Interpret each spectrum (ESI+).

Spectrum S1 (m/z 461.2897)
85.0669:38 95.0515:12 97.0671:8 107.0879:8 113.0622:40 121.0674:13 123.0830:15 145.1039:9 173.0989:10 185.0422:9 191.1066:9[C12H15O2+] 227.1431:9[C16H19O+] 265.1588:40 267.1748:13[C19H23O+] 283.1695:44[C19H23O2+] 295.2054:24[C21H27O+] 301.1798:23[C19H25O3+] 311.2014:14[C21H27O2+] 312.1723:9 313.2181:22 316.0725:17 337.2166:11 349.2159:15[C24H29O2+] 367.2268:19[C24H31O3+ (C3H10O3 lost)] 378.0508:20 385.2373:32[C24H33O4+ (C3H8O2 lost)] 389.2477:25[C27H33O2+ (H8O4 lost)] 407.2581:74[C27H35O3+ (3 H2O lost)] 408.2611:15 415.2329:15 420.0982:31 425.2686:94[C27H37O4+ (2 H2O lost)] 426.2723:19 443.2788:91[C27H39O5+ (H2O lost)] 444.2828:19 461.2886:100[C27H41O6+ precursor]
C27H41O6+; most likely C27H40O6 as [M+H]+. No structure assigned. RT 267 s.

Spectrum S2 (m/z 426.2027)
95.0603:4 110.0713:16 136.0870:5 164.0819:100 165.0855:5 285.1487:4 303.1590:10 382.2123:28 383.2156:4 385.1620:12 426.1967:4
Mass differences fit CO2 to 382.2123. By mass alone: 110.0713 C5H8N3+. Tentative formulas, best first: C23H28N3O5+, score 0.49. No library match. RT 268 s.

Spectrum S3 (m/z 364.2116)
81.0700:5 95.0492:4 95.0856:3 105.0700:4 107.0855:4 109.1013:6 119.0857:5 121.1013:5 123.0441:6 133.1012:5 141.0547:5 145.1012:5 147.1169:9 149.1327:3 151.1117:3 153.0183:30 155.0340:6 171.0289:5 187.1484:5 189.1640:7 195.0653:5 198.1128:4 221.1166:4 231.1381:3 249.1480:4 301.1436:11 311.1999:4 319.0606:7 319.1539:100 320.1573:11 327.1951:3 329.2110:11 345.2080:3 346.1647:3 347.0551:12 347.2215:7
Mass differences fit C2H7N to 319.1539. By mass alone: 155.0340 C7H7O4+, 147.1169 C11H15+, 133.1012 C10H13+, 123.0441 C7H7O2+, 121.1013 C9H13+, 109.1013 C8H13+. Tentative formulas, best first: C20H30NO5+, score 0.30. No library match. RT 268 s.

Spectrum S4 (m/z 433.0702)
56.0498:9[C3H6N+] 58.0655:8[C3H8N+] 74.0601:28[C3H8NO+] 102.0551:44[C4H8NO2+] 107.0492:9[C7H7O+] 120.0656:64 159.1169:14 170.0448:6[C7H8NO4+] 188.0557:7[C7H10NO5+] 256.0431:6[C14H10NO2S+] 284.0374:9[C15H10NO3S+] 286.0533:7[C15H12NO3S+] 299.0245:7 312.0327:30[C16H10NO4S+] 313.1795:15 314.0482:71[C16H12NO4S+] 315.0512:9 330.0430:25[C16H12NO5S+] 336.0033:8 345.0162:8 358.0381:53[C17H12NO6S+ (C2H5NO2 lost)] 359.0414:7 369.0540:23[C18H13N2O5S+ (CH2O2 + H2O lost)] 376.0488:59[C17H14NO7S+ (C2H3NO lost)] 377.0518:9 378.0508:57[C16H14N2O7S+•] 386.2333:6 387.0648:21[C18H15N2O6S+ (CH2O2 lost)] 392.0665:19[C17H16N2O7S+•] 401.1940:7 414.2282:22 415.0594:100[C19H15N2O7S+ (H2O lost)] 415.1727:12 415.2319:13 416.0619:14 433.0698:60[C19H17N2O8S+ precursor]
C19H17N2O8S+; most likely C19H16N2O8S as [M+H]+. No structure assigned. RT 268 s.

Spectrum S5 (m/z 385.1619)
58.0654:6 81.0699:5[C6H9+] 95.0492:8[C6H7O+] 100.1121:20 101.1155:8 107.0855:2 115.0867:4 131.0857:3 133.1012:9[C10H13+] 139.0390:10[C7H7O3+] 143.0815:10 144.0853:4 153.0550:2 165.0547:14[C9H9O3+] 179.0705:3 182.0448:8 188.0706:2 191.0705:8[C11H11O3+] 205.0860:3 217.0861:2 221.0808:13[C12H13O4+] 231.1017:3 235.0955:2 239.1606:2 245.1512:31[C14H22NaO2+] 246.1542:2 253.1224:2 271.1848:4 285.1485:39[C18H21O3+] 286.1519:4 303.1590:100[C18H23O4+ (C2H3NaO2 lost)] 304.1625:11 330.1703:2 343.1447:8 366.1453:5 385.1621:61[C20H26NaO6+ precursor]
C20H26NaO6+; most likely C20H26O6 as [M+Na]+. No structure assigned. RT 269 s.

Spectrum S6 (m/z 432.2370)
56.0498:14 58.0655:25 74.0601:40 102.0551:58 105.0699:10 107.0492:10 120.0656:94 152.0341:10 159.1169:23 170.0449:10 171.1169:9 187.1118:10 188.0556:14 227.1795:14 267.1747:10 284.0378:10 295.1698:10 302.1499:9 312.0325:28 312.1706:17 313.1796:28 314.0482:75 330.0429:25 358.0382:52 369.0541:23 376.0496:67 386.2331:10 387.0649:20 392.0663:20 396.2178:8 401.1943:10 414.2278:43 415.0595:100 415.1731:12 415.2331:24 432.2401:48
Tentative composition C24H34NO6+. RT 269 s.

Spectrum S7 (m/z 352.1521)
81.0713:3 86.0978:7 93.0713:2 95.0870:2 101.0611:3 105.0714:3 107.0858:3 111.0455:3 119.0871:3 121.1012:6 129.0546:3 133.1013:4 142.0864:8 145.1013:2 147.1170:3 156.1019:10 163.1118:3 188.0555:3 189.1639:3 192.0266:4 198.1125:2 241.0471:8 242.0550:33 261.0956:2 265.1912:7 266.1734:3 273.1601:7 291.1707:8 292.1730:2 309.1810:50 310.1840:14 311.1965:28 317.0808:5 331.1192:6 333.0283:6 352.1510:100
Tentative composition C19H23NNaO4+. RT 269 s.

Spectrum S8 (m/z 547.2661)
86.0965:22[C5H12N+] 105.0700:18[C8H9+] 130.0652:15[C9H8N+] 133.1013:19[C10H13+] 147.1169:27[C11H15+] 175.1119:17[C12H15O+] 188.0708:28[C11H10NO2+] 204.0292:14[C10H6NO4+] 206.0814:26[C11H12NO3+] 222.0397:21[C10H8NO5+] 240.0504:13[C10H10NO6+] 286.1440:25[C17H20NO3+] 298.1437:18[C18H20NO3+] 307.1290:14[C15H19N2O5+] 316.1536:12[C18H22NO4+] 317.1133:18[C16H17N2O5+] 324.1594:11[C20H22NO3+] 326.2113:13[C21H28NO2+] 335.1240:23[C16H19N2O6+] 342.1708:16[C20H24NO4+] 352.1548:22[C21H22NO4+] 354.2065:43[C22H28NO3+] 370.1648:73[C21H24NO5+] 372.2168:30[C22H30NO4+] 388.1754:29[C21H26NO6+] 398.1600:14[C22H24NO6+] 416.1706:11[C22H26NO7+] 420.0711:14 483.2501:22[C27H35N2O6+ (CH2O2 + H2O lost)] 501.2599:100[C27H37N2O7+ (CH2O2 lost)] 502.2309:41[C26H34N2O8+•] 511.2444:13[C28H35N2O7+ (2 H2O lost)] 519.2697:41[C27H39N2O8+ (CO lost)] 520.2417:19[C26H36N2O9+•] 529.2543:98[C28H37N2O8+ (H2O lost)] 530.2379:18[C28H36NO9+ (NH3 lost)]
C28H39N2O9+; most likely C28H38N2O9 as [M+H]+. No structure assigned. RT 270 s.

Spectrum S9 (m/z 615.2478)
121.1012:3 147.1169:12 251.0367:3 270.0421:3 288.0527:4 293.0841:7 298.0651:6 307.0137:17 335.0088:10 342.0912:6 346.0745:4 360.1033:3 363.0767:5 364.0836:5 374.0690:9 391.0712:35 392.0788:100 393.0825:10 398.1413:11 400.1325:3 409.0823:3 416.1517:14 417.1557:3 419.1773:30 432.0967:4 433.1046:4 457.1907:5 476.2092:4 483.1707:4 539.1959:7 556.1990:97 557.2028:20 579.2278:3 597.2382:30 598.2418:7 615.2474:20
Mass differences fit H2O to 597.2382. By mass alone: 147.1169 C11H15+. Tentative formulas, best first: C30H39N4O8S+, score 0.14. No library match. RT 271 s.

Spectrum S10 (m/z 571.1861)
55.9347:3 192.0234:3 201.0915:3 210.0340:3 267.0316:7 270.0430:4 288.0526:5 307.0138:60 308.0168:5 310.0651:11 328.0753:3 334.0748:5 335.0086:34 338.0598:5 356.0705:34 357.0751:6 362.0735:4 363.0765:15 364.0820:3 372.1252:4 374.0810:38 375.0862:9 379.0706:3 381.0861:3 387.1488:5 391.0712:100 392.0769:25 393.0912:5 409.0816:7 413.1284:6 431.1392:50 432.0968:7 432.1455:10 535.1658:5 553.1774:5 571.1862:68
Tentative formulas, best first: C27H31N4O8S+, score 0.19. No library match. RT 271 s.

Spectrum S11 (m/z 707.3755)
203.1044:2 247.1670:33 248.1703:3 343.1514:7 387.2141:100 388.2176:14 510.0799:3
Tentative formulas, best first: C39H56NaO10+, score 0.13. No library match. RT 271 s.

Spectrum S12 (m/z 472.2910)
57.0702:3 67.0545:3 69.0701:2 71.0492:2 81.0700:16[C6H9+] 83.0855:2 84.0809:11[C5H10N+] 95.0856:5[C7H11+] 97.0649:4 99.0441:5[C5H7O2+] 101.0234:17[C4H5O3+] 102.0915:11[C5H12NO+] 107.0856:3 109.0650:2 111.0805:4 115.0391:9[C5H7O3+] 121.1012:3 123.1169:45[C9H15+] 124.1203:3 145.0497:7[C6H9O4+] 147.1166:2 159.0653:21[C7H11O4+] 176.0918:4[C7H14NO4+] 201.1122:10[C10H17O4+] 216.1232:100[C10H18NO4+] 217.1264:6 218.1390:3 242.1390:4 258.1702:80[C13H24NO4+] 259.1736:7 284.1861:3 298.2021:2 316.1918:3 376.0558:4 432.1186:4 472.2910:61[C24H42NO8+ precursor]
Tentative composition C24H42NO8+. This scan alone may not settle the call. RT 272 s.

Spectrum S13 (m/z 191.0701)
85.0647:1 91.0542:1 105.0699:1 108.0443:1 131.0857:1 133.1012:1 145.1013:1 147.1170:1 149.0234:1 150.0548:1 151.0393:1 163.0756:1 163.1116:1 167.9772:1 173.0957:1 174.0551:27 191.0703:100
Tentative composition C11H11O3+. This scan alone may not settle the call. RT 273 s.

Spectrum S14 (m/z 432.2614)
58.0654:100[C3H8N+] 86.0965:8[C5H12N+] 102.0550:4 115.0867:12[C5H11N2O+] 132.0808:11[C9H10N+] 143.0816:5[C6H11N2O2+] 152.0342:4[C7H6NO3+] 171.1492:29[C9H19N2O+] 188.0552:6 188.0710:6[C11H10NO2+] 189.1024:15[C11H13N2O+] 199.1443:35[C10H19N2O2+] 210.1600:9[C11H20N3O+] 217.0971:25[C12H13N2O2+] 227.1794:4 238.1551:27[C12H20N3O2+] 256.1810:27[C16H22N3+] 284.1761:5[C17H22N3O+] 301.1548:4[C17H21N2O3+] 302.1501:33[C16H20N3O3+] 303.1543:4 312.1706:88[C18H22N3O2+] 313.1747:13 320.1610:3 327.1707:4[C19H23N2O3+] 330.1808:21[C18H24N3O3+] 358.0379:22 358.2123:15[C20H28N3O3+ (C2H6N2O lost)] 368.2216:3 369.0539:11 376.0493:15 392.0659:5 414.2297:5 415.0597:16 415.2339:94[C22H31N4O4+ (NH3 lost)] 416.2371:17
[M+NH4]+ of C22H30N4O4; a weak lead is Tentoxin, CC(C)CC1NC(=O)C(C)N(C)C(=O)CNC(=O)C(=Cc2ccccc2)N(C)C1=O or something close to it. Class: Carboxylic acids and derivatives. RT 273 s.
Chance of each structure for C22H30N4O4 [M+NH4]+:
  Tentoxin, CC(C)CC1NC(=O)C(C)N(C)C(=O)CNC(=O)C(=Cc2ccccc2)N(C)C1=O, p=0.66
  none of these, p=0.34

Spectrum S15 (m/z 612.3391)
58.0655:74[C3H8N+] 59.0687:2 86.0965:6[C5H12N+] 115.0868:7[C5H11N2O+] 132.0808:7[C9H10N+] 143.0816:3 147.1170:3 171.1493:23[C9H19N2O+] 188.0703:3 189.1024:9[C11H13N2O+] 199.1444:34[C10H19N2O2+] 210.1600:6[C11H20N3O+] 217.0973:19[C12H13N2O2+] 238.1550:20[C12H20N3O2+] 256.1809:19[C16H22N3+] 284.1763:3 301.1544:3 302.1501:32[C16H20N3O3+] 303.1535:3 312.1707:77[C18H22N3O2+] 313.1742:9 327.1701:4 330.1812:18[C18H24N3O3+] 331.1846:3 358.2124:14[C20H28N3O3+] 372.2166:2 397.2247:3 415.2340:100[C22H31N4O4+] 416.2373:14 434.2076:13[C25H31NaO5+•] 434.7088:6 442.2228:3 612.3364:5[C30H47N5NaO7+ precursor]
Tentative composition C30H47N5NaO7+. This ion alone may not settle the call. RT 273 s.

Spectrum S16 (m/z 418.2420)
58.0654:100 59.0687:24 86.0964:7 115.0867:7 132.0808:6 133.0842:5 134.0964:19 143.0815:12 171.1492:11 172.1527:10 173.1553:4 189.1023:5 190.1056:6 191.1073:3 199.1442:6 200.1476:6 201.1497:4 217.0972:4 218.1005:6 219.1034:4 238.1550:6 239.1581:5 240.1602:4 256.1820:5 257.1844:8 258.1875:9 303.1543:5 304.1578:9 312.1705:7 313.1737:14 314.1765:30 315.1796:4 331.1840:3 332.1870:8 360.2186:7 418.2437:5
By mass alone: 171.1492 C9H19N2O+, 143.0815 C6H11N2O2+, 134.0964 C9H12N+, 132.0808 C9H10N+, 115.0867 C5H11N2O+, 86.0964 C5H12N+, 58.0654 C3H8N+. No confident formula. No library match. RT 274 s.

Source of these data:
Sample origin: Alternaria
Mass spectrometer: Q Exactive
Time: 3 weeks
Method: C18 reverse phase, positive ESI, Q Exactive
Extract: ethyl acetate
Material: fungal culture extract
Data set: Chemical and Genetic Fungal Diversity
